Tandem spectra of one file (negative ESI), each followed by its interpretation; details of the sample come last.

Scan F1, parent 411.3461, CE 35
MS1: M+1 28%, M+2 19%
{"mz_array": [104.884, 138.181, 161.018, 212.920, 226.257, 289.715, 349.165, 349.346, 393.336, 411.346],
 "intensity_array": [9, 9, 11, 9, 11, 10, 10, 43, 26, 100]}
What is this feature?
Ion formula probably C25H47O4-. Retention time: 2.5 min.

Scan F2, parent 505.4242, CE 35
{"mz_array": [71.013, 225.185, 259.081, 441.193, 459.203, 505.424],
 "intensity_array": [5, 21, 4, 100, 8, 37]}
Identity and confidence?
Ion formula probably C32H57O4-. Some main peaks are unassigned, so the spectrum may be mixed. The spectrum may be mixed. Retention time: 2.5 min.

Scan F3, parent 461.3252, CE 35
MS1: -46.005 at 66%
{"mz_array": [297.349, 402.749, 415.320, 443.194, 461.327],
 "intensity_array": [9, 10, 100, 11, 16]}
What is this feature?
Ion formula probably C28H45O5-. Retention time: 2.5 min.
Peak formulas, by exact mass: 415.320 = C27H43O3- (CH2O2 lost) | 461.327 = precursor

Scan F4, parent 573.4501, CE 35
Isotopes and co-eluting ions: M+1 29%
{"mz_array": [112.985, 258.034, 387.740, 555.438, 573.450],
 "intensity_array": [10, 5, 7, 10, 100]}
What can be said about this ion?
Ion formula probably C36H61O5-. This ion alone may not settle the call. Retention time: 2.5 min.

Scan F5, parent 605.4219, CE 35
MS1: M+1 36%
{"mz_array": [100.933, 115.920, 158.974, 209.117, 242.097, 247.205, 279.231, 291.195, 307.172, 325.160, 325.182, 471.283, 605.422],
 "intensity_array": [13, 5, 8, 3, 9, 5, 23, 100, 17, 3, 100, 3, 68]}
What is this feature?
Not annotated. Retention time: 2.6 min.

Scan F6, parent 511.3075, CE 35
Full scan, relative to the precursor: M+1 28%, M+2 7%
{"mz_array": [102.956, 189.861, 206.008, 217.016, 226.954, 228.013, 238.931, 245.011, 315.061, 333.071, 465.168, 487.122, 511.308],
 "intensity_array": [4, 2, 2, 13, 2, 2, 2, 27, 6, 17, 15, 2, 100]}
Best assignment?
Ion formula probably C28H47O6S-. This ion alone may not settle the call. Retention time: 2.6 min.

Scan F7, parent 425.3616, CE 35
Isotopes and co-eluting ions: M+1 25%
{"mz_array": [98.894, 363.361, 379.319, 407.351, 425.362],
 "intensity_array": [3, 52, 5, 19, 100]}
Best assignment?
Likely formula C26H50O4 ([M-H]-, ion C26H49O4-). Retention time: 2.6 min.
Chance of each structure for C26H50O4 [M-H]-: 0.07 Hexacosanedioate, O=C(O)CCCCCCCCCCCCCCCCCCCCCCCCC(=O)O | 0.93 none of these
Peak formulas, by exact mass: 363.361 = C25H47O- (CH2O3 lost) | 379.319 = C24H43O3- (C2H6O lost) | 407.351 = C26H47O3- (H2O lost) | 425.362 = precursor

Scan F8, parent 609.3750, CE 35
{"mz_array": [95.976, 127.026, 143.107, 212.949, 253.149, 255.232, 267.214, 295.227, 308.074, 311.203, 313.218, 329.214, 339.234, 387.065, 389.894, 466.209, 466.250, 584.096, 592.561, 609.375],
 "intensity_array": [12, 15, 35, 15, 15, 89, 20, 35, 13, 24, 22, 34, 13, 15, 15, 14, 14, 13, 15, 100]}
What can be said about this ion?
Ion formula probably C30H58O10P-. The spectrum may be mixed. Retention time: 2.7 min.
Peak formulas, by exact mass: 143.107 = C8H15O2- | 255.232 = C16H31O2- | 295.227 = C18H31O3- | 313.218 = C21H29O2- | 609.375 = precursor

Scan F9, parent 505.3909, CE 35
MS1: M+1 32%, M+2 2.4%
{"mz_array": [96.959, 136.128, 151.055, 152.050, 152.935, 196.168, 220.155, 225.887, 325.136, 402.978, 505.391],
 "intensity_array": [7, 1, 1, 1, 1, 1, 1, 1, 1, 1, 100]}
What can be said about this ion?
Tentative formulas, best first: C28H57O5S- 0.10. Retention time: 2.7 min.

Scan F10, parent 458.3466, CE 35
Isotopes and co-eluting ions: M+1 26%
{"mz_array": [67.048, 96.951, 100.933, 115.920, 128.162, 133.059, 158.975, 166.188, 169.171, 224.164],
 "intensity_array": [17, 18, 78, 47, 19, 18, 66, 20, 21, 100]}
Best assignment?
Ion formula probably C25H48NO6-. A better scan would help confirm this. Some main peaks are unassigned, so the spectrum may be mixed. Retention time: 2.8 min.

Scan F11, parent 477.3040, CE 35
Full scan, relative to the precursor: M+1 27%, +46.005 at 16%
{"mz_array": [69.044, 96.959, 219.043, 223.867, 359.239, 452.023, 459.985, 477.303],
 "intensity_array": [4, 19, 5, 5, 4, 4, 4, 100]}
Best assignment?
Ion formula probably C28H45O4S-. This ion alone may not settle the call. Retention time: 2.8 min.
Peak formulas, by exact mass: 96.959 = HO4S- | 477.303 = precursor

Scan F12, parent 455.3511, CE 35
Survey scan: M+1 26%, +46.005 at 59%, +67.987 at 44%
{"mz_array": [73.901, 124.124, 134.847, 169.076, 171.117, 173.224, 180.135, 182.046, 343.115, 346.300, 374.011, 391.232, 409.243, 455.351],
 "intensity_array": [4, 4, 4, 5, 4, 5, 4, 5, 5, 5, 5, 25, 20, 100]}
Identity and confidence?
The ion is C30H47O3-. A better scan would help confirm this. Retention time: 2.8 min.

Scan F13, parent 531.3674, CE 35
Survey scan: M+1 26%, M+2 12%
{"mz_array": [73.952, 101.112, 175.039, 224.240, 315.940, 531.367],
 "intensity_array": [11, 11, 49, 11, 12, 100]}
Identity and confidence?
Ion formula probably C32H51O6-. A better scan would help confirm this. Retention time: 2.8 min.
Chance of each structure for C32H52O6 [M-H]-: 0.33 COc1cc(C=CC(=O)OCCCCCCCCCCCCCCCCCCCCCC(=O)O)ccc1O | 0.67 none of these
Peak formulas, by exact mass: 175.039 = C10H7O3- | 531.367 = precursor

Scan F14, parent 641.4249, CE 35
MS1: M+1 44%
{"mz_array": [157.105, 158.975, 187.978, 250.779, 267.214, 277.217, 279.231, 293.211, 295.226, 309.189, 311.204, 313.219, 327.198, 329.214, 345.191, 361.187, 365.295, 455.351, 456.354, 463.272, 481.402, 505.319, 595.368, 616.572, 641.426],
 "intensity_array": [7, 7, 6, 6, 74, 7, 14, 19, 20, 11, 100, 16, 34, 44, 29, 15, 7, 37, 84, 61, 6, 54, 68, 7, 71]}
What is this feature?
Ion formula probably C36H65O5S2-. Retention time: 2.8 min.
Peak formulas, by exact mass: 157.105 = C9H17S- | 158.975 = C5H3O4S- | 267.214 = C17H31S- | 277.217 = C18H29O2- | 279.231 = C18H31O2- | 293.211 = C18H29O3- | 295.226 = C18H31O3- | 313.219 = C18H33O2S- | 361.187 = C18H33O3S2- | 455.351 = C27H51O3S- (C9H14O2S lost) | 481.402 = C33H53O2- (C3H12O3S2 lost) | 641.426 = precursor

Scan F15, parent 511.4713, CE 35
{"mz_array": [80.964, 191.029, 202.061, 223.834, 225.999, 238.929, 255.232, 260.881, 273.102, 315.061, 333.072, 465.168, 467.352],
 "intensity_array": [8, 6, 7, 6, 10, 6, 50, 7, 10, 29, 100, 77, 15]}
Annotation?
The ion is C32H63O4-. Some main peaks are unassigned, so the spectrum may be mixed. The spectrum may be mixed. Retention time: 2.8 min.

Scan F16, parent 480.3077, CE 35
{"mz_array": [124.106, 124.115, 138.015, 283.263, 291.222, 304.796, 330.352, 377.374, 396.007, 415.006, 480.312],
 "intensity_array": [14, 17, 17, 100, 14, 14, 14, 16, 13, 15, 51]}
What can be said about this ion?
A weak lead: LPE 18:0, C23H48NO7P, [M-H]-. Retention time: 2.9 min.

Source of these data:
Organism or sample type: Homo sapiens
Acquired on: Obitrap ID-X Tribrid
Run details: material: tibial bone; clinical group: deceased body donor; time: 219 days post-mortem; decomposition stage: Skeletonised; method: HILIC, negative ESI, metabolomics
Study: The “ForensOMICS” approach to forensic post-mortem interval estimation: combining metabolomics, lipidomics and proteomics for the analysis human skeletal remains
